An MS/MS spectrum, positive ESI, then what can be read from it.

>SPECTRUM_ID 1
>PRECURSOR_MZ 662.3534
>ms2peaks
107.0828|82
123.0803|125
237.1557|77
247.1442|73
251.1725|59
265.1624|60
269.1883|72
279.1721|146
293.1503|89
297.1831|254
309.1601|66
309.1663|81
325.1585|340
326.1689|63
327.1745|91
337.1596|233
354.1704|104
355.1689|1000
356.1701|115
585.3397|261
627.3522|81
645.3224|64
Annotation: Tentative composition C36H48N5O7+. It comes off at 10.7 min.

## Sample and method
Organism or sample type: Euphorbia myrsinites
Acquired on: Maxis II q-TOF
Study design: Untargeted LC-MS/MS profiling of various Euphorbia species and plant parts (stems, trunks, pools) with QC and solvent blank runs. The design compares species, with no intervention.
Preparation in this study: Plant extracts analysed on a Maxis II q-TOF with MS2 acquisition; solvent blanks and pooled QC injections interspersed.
Study: Various plant parts
